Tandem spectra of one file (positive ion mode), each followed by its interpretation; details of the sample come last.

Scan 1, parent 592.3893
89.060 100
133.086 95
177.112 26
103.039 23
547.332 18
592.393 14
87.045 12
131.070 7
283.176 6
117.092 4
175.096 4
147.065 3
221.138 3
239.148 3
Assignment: C26H58NO13+; most likely C26H54O13 as [M+NH4]+. No structure assigned. Observed at 267 s.
Structure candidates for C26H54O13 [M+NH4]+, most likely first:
CCOCCOCCOCCOCCOCCOCCOCCOCCOCCOCCOCCOCCO: 0.43
OCCOCCOCCOCCOCCOCCCCOCCOCCOCCOCCOCCOCCO: 0.05
not listed: 0.52
Assigned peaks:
592.393 = precursor
547.332 = C24H51O13+ (C2H7N lost)
283.176 = C12H27O7+
177.112 = C8H17O4+
133.086 = C6H13O3+
131.070 = C6H11O3+
117.092 = C6H13O2+
103.039 = C4H7O3+
89.060 = C4H9O2+
87.045 = C4H7O2+

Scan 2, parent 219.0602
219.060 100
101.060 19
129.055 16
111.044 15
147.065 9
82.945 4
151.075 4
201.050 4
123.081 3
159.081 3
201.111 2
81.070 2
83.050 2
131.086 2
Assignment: Precursor loses H2O to 201.050. By mass alone: 147.065 C6H11O4+, 131.086 C10H11+. Observed at 261 s.

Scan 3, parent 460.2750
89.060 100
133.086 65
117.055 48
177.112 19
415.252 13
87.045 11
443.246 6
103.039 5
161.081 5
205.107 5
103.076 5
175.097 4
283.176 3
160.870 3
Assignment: Likely COC(=O)COCCOCCOCCOCCOCCOCCOCCOCCO (C19H38O11, [M+NH4]+). Class: Carboxylic acids and derivatives. Observed at 271 s.
Structure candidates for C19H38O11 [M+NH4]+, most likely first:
COC(=O)COCCOCCOCCOCCOCCOCCOCCOCCO: 0.72
O=C(O)CCOCCOCCOCCOCCOCCOCCOCCOCCO: 0.05
not listed: 0.23
Assigned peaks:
205.107 = C9H17O5+
177.112 = C8H17O4+ (*CCOCCOCCOCCO)
161.081 = C7H13O4+
133.086 = C6H13O3+ (*CCOCCOCCO)
117.055 = C5H9O3+
103.076 = C5H11O2+
103.039 = C4H7O3+
89.060 = C4H9O2+ (*CCOCCO)
87.045 = C4H7O2+

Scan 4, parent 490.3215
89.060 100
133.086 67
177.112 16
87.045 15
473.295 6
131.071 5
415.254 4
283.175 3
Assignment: Likely COCCOCCOCCOCCOCCOCCOCCOCCOCCOCCO (C21H44O11, [M+NH4]+). Class: Organooxygen compounds. Observed at 266 s.
Structure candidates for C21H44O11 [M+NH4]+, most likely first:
COCCOCCOCCOCCOCCOCCOCCOCCOCCOCCO: 0.72
not listed: 0.28
Assigned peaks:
473.295 = C21H45O11+ (NH3 lost)
177.112 = C8H17O4+
133.086 = C6H13O3+
131.071 = C6H11O3+
89.060 = C4H9O2+
87.045 = C4H7O2+

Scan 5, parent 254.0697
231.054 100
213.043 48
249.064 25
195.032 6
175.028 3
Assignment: Likely metal adduct ion. Observed at 261 s.

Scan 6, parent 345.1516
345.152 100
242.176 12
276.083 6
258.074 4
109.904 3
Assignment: Ion formula C14H26NaO8+; adduct and structure open. Another ion of the same compound would help confirm this. Observed at 254 s.

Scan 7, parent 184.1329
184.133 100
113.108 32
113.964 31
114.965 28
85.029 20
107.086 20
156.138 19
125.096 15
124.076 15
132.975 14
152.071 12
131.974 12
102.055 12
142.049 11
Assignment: Best ion formula, uncertain: C10H18NO2+. Observed at 267 s.

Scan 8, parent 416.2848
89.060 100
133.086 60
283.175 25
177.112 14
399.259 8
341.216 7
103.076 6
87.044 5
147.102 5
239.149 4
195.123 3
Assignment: C18H42NO9+; most likely C18H38O9 as [M+NH4]+. No structure assigned. Class: Organooxygen compounds. Observed at 267 s.
Structure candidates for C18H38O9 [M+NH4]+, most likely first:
3,6,9,12,15,18,21,24-octaoxahexacosan-1-ol, CCOCCOCCOCCOCCOCCOCCOCCOCCO: 0.23
not listed: 0.77
Assigned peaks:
399.259 = C18H39O9+ (NH3 lost)
283.175 = C12H27O7+
177.112 = C8H17O4+
147.102 = C7H15O3+
133.086 = C6H13O3+
103.076 = C5H11O2+
89.060 = C4H9O2+
87.044 = C4H7O2+

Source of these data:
Mass spectrometer: Q Exactive
Study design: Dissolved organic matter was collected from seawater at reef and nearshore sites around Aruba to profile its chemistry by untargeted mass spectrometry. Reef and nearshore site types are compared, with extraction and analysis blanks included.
Sample: method: C18 reverse phase, Q Exactive; run type: blank
Title: DOM samples from Aruba 2019
